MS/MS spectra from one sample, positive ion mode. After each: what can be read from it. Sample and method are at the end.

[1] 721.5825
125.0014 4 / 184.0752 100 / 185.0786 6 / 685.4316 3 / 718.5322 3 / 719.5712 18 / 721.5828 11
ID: Likely formula C39H81N2O7P ([M+H]+, ion C39H82N2O7P+). It comes off at 12.0 min.
Peak formulas, by exact mass: 125.0014: C2H6O4P+; 721.5828: C39H82N2O7P+ precursor

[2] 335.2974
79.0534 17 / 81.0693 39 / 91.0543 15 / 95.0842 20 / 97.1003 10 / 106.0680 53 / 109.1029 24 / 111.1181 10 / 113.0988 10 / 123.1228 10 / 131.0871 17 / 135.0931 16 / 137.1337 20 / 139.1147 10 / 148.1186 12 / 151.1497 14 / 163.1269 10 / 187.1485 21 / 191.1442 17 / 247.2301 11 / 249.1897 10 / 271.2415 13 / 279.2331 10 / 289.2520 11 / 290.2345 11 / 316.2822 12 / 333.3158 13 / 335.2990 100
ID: Ion formula probably C22H39O2+. It comes off at 12.0 min.

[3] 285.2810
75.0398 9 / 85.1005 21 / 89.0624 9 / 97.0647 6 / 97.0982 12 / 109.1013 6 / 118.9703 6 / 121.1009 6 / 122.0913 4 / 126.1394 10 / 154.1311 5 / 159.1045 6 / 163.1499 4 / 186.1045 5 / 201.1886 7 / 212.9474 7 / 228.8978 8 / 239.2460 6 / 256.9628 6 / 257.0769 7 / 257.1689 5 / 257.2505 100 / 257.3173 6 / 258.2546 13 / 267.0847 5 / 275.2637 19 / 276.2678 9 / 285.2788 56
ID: [M+H]+ of C18H36O2; a weak lead is ethyl hexadecanoate, CCCCCCCCCCCCCCCC(=O)OCC or something close to it. It comes off at 12.2 min.
Structure candidates for C18H36O2 [M+H]+, most likely first: ethyl hexadecanoate, CCCCCCCCCCCCCCCC(=O)OCC 0.58; stearic acid, CCCCCCCCCCCCCCCCCC(=O)O 0.03; not listed 0.39
Peak formulas, by exact mass: 85.1005: C6H13+; 97.0647: C6H9O+ (loss of C12H28O); 109.1013: C8H13+ (loss of C10H24O2); 121.1009: C9H13+ (loss of C9H24O2); 257.2505: C16H33O2+ (loss of C2H4); 285.2788: C18H37O2+ precursor

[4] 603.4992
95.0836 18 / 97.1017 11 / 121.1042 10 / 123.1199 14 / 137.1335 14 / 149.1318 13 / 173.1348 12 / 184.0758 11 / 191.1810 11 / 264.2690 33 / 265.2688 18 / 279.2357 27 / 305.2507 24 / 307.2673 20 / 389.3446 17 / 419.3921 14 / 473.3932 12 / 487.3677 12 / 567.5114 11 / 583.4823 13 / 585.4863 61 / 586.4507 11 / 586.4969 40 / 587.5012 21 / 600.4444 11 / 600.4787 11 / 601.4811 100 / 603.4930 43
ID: Ion formula probably C38H67O5+. It comes off at 12.1 min.

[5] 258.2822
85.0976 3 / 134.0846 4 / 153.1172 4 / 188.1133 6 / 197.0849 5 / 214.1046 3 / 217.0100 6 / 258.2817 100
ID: Ion formula probably C16H36NO+. This scan alone may not settle the call. It comes off at 12.0 min.

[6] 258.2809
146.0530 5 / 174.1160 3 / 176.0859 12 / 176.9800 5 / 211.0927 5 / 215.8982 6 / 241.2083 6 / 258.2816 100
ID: Ion formula probably C16H36NO+. This scan alone may not settle the call. It comes off at 12.0 min.

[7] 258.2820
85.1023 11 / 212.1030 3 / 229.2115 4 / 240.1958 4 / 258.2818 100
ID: Ion formula probably C16H36NO+. This scan alone may not settle the call. It comes off at 12.0 min.

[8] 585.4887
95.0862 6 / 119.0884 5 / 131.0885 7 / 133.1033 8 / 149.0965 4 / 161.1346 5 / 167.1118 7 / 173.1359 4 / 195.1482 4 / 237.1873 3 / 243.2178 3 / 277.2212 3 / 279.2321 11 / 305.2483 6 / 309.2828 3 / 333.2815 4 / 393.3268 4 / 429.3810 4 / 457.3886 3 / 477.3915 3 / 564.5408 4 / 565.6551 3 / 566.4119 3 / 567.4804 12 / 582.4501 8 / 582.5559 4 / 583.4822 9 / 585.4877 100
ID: Ion formula probably C38H65O4+. It comes off at 12.1 min.

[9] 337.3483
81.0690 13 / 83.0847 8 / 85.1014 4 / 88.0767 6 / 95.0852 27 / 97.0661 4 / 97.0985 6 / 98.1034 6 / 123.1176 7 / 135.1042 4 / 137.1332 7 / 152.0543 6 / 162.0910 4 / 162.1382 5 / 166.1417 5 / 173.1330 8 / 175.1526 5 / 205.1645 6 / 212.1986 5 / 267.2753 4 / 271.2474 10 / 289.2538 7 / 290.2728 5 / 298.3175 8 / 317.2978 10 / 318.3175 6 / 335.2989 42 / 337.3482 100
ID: Ion formula probably C23H45O+. This ion alone may not settle the call. It comes off at 12.0 min.

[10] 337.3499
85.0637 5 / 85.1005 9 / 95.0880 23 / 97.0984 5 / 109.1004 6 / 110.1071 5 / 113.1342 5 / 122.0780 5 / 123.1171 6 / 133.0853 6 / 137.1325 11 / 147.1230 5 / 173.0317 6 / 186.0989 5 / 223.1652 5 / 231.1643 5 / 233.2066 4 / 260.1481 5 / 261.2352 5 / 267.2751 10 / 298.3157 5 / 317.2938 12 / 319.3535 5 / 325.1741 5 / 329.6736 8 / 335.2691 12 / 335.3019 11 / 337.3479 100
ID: Ion formula probably C23H45O+. This ion alone may not settle the call. It comes off at 12.1 min.

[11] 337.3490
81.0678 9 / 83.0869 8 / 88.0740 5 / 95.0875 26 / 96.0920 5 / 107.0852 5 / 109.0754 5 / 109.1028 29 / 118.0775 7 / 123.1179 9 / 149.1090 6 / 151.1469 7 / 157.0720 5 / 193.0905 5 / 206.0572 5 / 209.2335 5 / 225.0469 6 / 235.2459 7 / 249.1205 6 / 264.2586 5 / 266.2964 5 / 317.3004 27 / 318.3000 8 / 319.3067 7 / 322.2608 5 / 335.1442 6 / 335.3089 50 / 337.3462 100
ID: Ion formula probably C23H45O+. This ion alone may not settle the call. It comes off at 12.1 min.

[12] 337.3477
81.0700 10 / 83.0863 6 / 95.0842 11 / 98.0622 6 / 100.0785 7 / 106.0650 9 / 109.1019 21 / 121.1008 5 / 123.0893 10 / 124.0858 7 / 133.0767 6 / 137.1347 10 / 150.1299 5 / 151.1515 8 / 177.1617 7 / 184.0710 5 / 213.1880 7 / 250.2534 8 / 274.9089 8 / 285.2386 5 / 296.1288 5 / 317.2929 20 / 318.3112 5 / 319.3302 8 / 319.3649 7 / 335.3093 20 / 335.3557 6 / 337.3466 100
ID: Ion formula probably C23H45O+. This ion alone may not settle the call. It comes off at 12.1 min.

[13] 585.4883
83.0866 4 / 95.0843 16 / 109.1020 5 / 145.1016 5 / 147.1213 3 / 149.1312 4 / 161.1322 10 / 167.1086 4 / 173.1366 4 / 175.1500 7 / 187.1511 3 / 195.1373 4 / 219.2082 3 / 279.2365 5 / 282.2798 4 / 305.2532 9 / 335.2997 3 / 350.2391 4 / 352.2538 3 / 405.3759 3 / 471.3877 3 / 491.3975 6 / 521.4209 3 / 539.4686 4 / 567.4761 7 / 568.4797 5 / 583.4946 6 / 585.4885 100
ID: Ion formula probably C38H65O4+. It comes off at 12.2 min.
Structure candidates for C38H64O4 [M+H]+, most likely first: CCC=CCC=CCC=CCC=CCC=CCCCC(=O)OC(CCCCCCCCC)CCCCCCCC(=O)O 0.04; CCC=CCC=CCC=CCC=CCCC(=O)OC(CCCC=CCCCCCCCC)CCCCCCCC(=O)O 0.04; CCC=CCC=CCC=CCC=CCC=CCCCC(=O)OC(CCCCCCCCCC)CCCCCCC(=O)O 0.03; CCCCCCC1COC(C(=O)OC2CCC3(C)C(=CCC4C3CCC3(C)C(C(C)CCCC(C)C)CCC43)C2)CO1 0.03; not listed 0.86
Peak formulas, by exact mass: 83.0866: C6H11+; 95.0843: C7H11+; 109.1020: C8H13+; 145.1016: C11H13+; 161.1322: C12H17+; 167.1086: C10H15O2+; 175.1500: C13H19+; 187.1511: C14H19+; 195.1373: C12H19O2+; 279.2365: C18H31O2+; 335.2997: C22H39O2+; 405.3759: C27H49O2+ (loss of C11H16O2); 471.3877: C31H51O3+ (loss of C7H14O); 567.4761: C38H63O3+ (loss of H2O); 585.4885: C38H65O4+ precursor

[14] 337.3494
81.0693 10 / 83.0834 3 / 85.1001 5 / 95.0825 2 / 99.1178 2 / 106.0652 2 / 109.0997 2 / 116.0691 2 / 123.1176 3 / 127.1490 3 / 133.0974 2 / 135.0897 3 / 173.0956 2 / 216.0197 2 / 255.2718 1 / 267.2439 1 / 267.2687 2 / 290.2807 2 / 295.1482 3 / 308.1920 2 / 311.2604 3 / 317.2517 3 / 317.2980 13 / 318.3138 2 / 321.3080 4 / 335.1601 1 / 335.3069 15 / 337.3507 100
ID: Ion formula probably C23H45O+. This ion alone may not settle the call. It comes off at 12.1 min.

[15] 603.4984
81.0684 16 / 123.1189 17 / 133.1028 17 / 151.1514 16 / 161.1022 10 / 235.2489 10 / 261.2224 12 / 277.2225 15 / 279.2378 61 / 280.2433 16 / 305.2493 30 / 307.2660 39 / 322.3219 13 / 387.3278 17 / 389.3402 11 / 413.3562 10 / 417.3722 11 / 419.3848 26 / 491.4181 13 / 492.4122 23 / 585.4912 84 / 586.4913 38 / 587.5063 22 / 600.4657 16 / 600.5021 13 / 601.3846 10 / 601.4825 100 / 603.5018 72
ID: Ion formula probably C38H67O5+. It comes off at 12.2 min.

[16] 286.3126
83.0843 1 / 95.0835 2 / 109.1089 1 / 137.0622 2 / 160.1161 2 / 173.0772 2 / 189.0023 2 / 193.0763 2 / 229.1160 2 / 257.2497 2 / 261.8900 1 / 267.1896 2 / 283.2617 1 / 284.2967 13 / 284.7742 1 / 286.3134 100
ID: Ion formula probably C18H40NO+. This scan alone may not settle the call. It comes off at 12.0 min.

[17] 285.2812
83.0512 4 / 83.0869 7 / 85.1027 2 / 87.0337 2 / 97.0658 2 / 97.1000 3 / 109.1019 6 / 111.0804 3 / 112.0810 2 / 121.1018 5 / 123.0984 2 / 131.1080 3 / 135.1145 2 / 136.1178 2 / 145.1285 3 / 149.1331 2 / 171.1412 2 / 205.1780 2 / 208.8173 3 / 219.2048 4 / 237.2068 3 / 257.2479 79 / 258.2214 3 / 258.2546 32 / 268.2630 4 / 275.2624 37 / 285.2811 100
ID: [M+H]+ of C18H36O2; a weak lead is ethyl hexadecanoate, CCCCCCCCCCCCCCCC(=O)OCC or something close to it. Likely class: Fatty Acyls. It comes off at 12.2 min.
Structure candidates for C18H36O2 [M+H]+, most likely first: ethyl hexadecanoate, CCCCCCCCCCCCCCCC(=O)OCC 0.70; not listed 0.30
Peak formulas, by exact mass: 83.0512: C5H7O+; 83.0869: C6H11+; 97.1000: C7H13+ (loss of C11H24O2); 109.1019: C8H13+ (loss of C10H24O2); 111.0804: C7H11O+ (loss of C11H26O); 121.1018: C9H13+ (loss of C9H24O2); 131.1080: C7H15O2+ (loss of C11H22); 257.2479: C16H33O2+ (loss of C2H4); 285.2811: C18H37O2+ precursor

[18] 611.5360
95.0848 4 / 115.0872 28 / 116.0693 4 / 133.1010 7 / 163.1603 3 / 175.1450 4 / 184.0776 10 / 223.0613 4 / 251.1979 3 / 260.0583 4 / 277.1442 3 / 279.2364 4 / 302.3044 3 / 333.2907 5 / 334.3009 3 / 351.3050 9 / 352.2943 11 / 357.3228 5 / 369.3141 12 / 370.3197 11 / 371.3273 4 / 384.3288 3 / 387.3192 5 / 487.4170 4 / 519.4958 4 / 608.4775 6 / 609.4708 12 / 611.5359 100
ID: [M+H]+ of C36H70N2O5; a weak lead is NAOrn 15:0/16:0, CCCCCCCCCCCCCCC(=O)OC(CCCCCCCC)CCCCCCC(=O)NC(CCCN)C(=O)O or something close to it. It comes off at 12.2 min.
Peak formulas, by exact mass: 95.0848: C7H11+; 115.0872: C5H11N2O+; 133.1010: C10H13+; 175.1450: C8H19N2O2+; 184.0776: C12H10NO+; 251.1979: C11H27N2O4+; 277.1442: C16H21O4+; 279.2364: C18H31O2+; 302.3044: C18H40NO2+; 333.2907: C21H37N2O+; 351.3050: C21H39N2O2+; 369.3141: C21H41N2O3+; 371.3273: C21H43N2O3+; 487.4170: C27H55N2O5+ (loss of C9H16); 519.4958: C33H63N2O2+ (loss of C3H8O3); 611.5359: C36H71N2O5+ precursor

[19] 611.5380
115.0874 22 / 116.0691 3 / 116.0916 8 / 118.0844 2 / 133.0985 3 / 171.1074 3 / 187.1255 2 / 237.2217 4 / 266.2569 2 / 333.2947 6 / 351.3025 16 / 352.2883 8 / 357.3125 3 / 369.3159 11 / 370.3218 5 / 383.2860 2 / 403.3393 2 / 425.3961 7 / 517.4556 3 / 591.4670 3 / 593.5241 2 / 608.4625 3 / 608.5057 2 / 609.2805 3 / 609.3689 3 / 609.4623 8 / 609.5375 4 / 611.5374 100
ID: [M+H]+ of C36H70N2O5; probably NAOrn 15:0/16:0, CCCCCCCCCCCCCCC(=O)OC(CCCCCCCC)CCCCCCC(=O)NC(CCCN)C(=O)O or a near isomer. It comes off at 12.1 min.
Peak formulas, by exact mass: 115.0874: C5H11N2O+; 133.0985: C5H13N2O2+; 187.1255: C12H15N2+; 237.2217: C16H29O+; 333.2947: C21H37N2O+; 351.3025: C21H39N2O2+; 352.2883: C21H38NO3+; 357.3125: C20H41N2O3+; 369.3159: C21H41N2O3+; 403.3393: C23H47O5+; 517.4556: C29H61N2O5+ (loss of C7H10); 593.5241: C36H69N2O4+ (loss of H2O); 611.5374: C36H71N2O5+ precursor

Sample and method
Organism or sample type: Mus musculus
Mass spectrometer: maXis
Preparation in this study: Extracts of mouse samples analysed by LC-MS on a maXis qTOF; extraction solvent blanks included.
This injection: model: MUP-uPA; genotype: Cd8a knockout
Dataset: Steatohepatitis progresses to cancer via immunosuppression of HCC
Tags: HCC, NAFLD, NASH
